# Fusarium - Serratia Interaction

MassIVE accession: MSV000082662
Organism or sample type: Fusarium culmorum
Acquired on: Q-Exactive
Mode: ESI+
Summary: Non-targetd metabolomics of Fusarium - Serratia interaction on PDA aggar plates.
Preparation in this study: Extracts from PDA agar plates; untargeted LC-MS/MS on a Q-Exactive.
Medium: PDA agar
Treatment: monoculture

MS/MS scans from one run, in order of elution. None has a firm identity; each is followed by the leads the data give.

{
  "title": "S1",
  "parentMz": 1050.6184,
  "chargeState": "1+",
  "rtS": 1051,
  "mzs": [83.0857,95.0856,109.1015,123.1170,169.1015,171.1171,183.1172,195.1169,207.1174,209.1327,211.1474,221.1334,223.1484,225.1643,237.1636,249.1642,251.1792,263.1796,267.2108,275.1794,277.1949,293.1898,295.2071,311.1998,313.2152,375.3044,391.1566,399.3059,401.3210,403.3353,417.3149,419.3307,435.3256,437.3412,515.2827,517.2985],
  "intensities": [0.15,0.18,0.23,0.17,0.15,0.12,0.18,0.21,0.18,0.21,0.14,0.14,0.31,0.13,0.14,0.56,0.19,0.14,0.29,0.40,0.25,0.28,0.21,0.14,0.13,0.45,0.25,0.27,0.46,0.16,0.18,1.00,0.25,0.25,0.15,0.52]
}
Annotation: Fragments with one fitting formula: 171.1171 C13H15+, 169.1015 C13H13+, 123.1170 C9H15+, 109.1015 C8H13+, 95.0856 C7H11+, 83.0857 C6H11+. Formula: undetermined. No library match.

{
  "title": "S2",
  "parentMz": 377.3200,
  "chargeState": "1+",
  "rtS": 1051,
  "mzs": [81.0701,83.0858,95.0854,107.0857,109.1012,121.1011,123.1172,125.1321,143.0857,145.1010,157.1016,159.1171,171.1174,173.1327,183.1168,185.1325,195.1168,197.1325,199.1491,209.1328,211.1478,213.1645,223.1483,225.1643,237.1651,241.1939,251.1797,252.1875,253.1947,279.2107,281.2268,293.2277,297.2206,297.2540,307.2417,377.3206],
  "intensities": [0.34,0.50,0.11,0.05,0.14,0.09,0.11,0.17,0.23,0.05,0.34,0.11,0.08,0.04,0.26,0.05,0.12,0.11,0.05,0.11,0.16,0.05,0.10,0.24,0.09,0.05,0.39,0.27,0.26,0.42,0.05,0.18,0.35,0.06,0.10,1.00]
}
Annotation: C28H41+; most likely C28H44O2 as [M+H-2H2O]+. No structure assigned. Likely class: Steroids and steroid derivatives. Confidence 0.78.
Peak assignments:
377.3206 precursor
307.2417 C23H31+ loss of C5H10
293.2277 C22H29+ loss of C6H12
281.2268 C21H29+ loss of C7H12
279.2107 C21H27+ loss of C7H14
253.1947 C19H25+ loss of C9H16
252.1875 C19H24+•
251.1797 C19H23+ loss of C9H18
225.1643 C17H21+ loss of C11H20
223.1483 C17H19+ loss of C11H22
213.1645 C16H21+ loss of C12H20
211.1478 C16H19+ loss of C12H22
209.1328 C16H17+ loss of C12H24
199.1491 C15H19+ loss of C13H22
197.1325 C15H17+ loss of C13H24
195.1168 C15H15+ loss of C13H26
185.1325 C14H17+ loss of C14H24
183.1168 C14H15+ loss of C14H26
173.1327 C13H17+
171.1174 C13H15+
159.1171 C12H15+
157.1016 C12H13+
145.1010 C11H13+
143.0857 C11H11+
125.1321 C9H17+
123.1172 C9H15+
121.1011 C9H13+
109.1012 C8H13+
107.0857 C8H11+
95.0854 C7H11+
83.0858 C6H11+
81.0701 C6H9+

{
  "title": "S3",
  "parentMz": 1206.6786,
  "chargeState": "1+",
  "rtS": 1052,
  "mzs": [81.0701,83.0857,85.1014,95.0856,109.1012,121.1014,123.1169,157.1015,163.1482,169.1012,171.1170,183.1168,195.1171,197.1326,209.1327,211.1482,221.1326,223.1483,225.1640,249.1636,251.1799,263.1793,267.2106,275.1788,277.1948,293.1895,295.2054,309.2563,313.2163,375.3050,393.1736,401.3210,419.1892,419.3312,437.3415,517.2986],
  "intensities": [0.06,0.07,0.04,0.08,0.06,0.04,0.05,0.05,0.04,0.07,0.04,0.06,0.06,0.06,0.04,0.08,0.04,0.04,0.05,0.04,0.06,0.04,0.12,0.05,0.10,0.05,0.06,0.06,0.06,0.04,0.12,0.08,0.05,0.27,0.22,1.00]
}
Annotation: C64H104NO16S2+; most likely C32H50O8S as [2M+NH4]+. No structure assigned. Another ion of the same compound would help confirm this. Confidence 0.74.
Peak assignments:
517.2986 C30H45O5S+
437.3415 C30H45O2+
419.3312 C30H43O+
419.1892 C23H31O5S+
401.3210 C30H41+
393.1736 C21H29O5S+
375.3050 C28H39+
313.2163 C21H29O2+
295.2054 C21H27O+
293.1895 C21H25O+
277.1948 C21H25+
275.1788 C21H23+
267.2106 C20H27+
263.1793 C20H23+
251.1799 C19H23+
249.1636 C19H21+
225.1640 C17H21+
223.1483 C17H19+
211.1482 C16H19+
209.1327 C16H17+
197.1326 C15H17+
195.1171 C15H15+
183.1168 C14H15+
171.1170 C13H15+
169.1012 C13H13+
163.1482 C12H19+
157.1015 C12H13+
123.1169 C9H15+
121.1014 C9H13+
109.1012 C8H13+
95.0856 C7H11+
85.1014 C6H13+
83.0857 C6H11+
81.0701 C6H9+

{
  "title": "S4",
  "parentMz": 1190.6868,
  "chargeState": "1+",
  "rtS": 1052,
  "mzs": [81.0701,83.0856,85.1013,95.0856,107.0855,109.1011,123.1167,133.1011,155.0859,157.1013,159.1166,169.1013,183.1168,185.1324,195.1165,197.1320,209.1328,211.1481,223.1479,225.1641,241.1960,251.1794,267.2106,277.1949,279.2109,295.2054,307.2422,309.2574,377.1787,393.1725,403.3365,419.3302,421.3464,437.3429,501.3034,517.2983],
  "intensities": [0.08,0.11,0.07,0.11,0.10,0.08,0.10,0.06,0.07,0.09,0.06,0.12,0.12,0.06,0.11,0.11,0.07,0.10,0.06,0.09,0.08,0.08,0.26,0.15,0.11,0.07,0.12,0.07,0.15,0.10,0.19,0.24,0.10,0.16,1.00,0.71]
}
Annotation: Fragments with one fitting formula: 169.1013 C13H13+, 159.1166 C12H15+, 157.1013 C12H13+, 155.0859 C12H11+, 133.1011 C10H13+, 123.1167 C9H15+, 109.1011 C8H13+, 107.0855 C8H11+, 95.0856 C7H11+, 85.1013 C6H13+, 83.0856 C6H11+, 81.0701 C6H9+. Formula: undetermined. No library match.

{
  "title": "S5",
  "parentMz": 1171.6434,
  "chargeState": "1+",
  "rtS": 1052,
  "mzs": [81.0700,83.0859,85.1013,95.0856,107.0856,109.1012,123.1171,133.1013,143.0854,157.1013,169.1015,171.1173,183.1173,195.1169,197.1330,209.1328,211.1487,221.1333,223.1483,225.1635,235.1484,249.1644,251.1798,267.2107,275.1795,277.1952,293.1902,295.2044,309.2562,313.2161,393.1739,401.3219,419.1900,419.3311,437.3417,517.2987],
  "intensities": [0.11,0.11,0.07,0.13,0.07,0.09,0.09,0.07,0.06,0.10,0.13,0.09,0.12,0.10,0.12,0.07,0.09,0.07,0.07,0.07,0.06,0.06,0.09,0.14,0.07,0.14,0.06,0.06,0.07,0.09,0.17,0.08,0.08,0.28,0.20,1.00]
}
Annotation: Fragments with one fitting formula: 171.1173 C13H15+, 169.1015 C13H13+, 157.1013 C12H13+, 143.0854 C11H11+, 133.1013 C10H13+, 123.1171 C9H15+, 109.1012 C8H13+, 107.0856 C8H11+, 95.0856 C7H11+, 85.1013 C6H13+, 83.0859 C6H11+, 81.0700 C6H9+. Formula: undetermined. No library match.

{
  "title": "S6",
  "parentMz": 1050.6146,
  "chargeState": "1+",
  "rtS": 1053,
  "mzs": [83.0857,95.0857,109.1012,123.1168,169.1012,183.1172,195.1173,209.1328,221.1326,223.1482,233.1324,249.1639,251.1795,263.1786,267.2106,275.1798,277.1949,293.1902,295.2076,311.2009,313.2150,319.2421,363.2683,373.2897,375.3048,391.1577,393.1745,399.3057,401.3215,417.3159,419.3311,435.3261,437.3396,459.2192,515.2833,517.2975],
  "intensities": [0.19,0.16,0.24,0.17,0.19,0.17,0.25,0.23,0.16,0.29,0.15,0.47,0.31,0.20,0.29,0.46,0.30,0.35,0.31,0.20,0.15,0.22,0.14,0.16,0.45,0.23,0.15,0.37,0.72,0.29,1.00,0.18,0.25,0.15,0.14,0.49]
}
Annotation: Fragments with one fitting formula: 169.1012 C13H13+, 123.1168 C9H15+, 109.1012 C8H13+, 95.0857 C7H11+, 83.0857 C6H11+. Formula: undetermined. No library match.

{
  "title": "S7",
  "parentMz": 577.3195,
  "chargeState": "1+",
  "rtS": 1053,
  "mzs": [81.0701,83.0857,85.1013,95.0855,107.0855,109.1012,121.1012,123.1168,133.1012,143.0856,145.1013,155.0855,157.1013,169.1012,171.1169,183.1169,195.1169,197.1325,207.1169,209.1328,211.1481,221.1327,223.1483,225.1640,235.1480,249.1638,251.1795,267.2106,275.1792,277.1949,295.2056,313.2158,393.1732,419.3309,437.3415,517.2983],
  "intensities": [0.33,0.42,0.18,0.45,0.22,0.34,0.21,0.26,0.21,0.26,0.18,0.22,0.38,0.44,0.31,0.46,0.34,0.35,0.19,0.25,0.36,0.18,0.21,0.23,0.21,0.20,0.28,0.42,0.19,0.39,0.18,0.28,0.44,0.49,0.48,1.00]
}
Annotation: Neutral losses: C2H4O2 to 517.2983. Fragments with one fitting formula: 171.1169 C13H15+, 169.1012 C13H13+, 157.1013 C12H13+, 155.0855 C12H11+, 145.1013 C11H13+, 143.0856 C11H11+, 133.1012 C10H13+, 123.1168 C9H15+, 121.1012 C9H13+, 109.1012 C8H13+, 107.0855 C8H11+, 95.0855 C7H11+, 85.1013 C6H13+, 83.0857 C6H11+, 81.0701 C6H9+. Formula candidates: C32H49O7S+ 0.11. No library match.

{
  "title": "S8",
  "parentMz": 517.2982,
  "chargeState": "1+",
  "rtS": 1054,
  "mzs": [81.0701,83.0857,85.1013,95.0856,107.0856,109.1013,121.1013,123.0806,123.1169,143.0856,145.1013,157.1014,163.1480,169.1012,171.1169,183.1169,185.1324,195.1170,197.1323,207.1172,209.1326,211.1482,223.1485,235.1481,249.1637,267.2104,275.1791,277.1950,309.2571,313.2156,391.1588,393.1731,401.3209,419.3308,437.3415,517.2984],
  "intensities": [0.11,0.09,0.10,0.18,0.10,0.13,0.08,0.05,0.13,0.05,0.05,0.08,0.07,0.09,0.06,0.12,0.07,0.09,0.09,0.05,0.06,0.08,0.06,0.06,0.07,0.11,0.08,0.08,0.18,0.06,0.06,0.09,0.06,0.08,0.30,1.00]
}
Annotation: Neutral losses: SO3 to 437.3415. Formula candidates: C30H45O5S+ 0.81. Assuming C30H45O5S+: peaks explained: 437.3415 C30H45O2+, 419.3308 C30H43O+, 393.1731 C21H29O5S+, 391.1588 C21H27O5S+, 313.2156 C21H29O2+, 309.2571 C23H33+, 277.1950 C21H25+, 275.1791 C21H23+, 267.2104 C20H27+, 249.1637 C19H21+, 235.1481 C18H19+, 223.1485 C17H19+, 211.1482 C16H19+, 209.1326 C16H17+, 207.1172 C16H15+, 197.1323 C15H17+, 195.1170 C15H15+, 185.1324 C14H17+, 183.1169 C14H15+, 171.1169 C13H15+, 169.1012 C13H13+, 163.1480 C12H19+, 157.1014 C12H13+, 145.1013 C11H13+, 143.0856 C11H11+, 123.1169 C9H15+, 123.0806 C8H11O+, 121.1013 C9H13+, 109.1013 C8H13+, 107.0856 C8H11+, 95.0856 C7H11+, 85.1013 C6H13+, 83.0857 C6H11+, 81.0701 C6H9+. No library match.
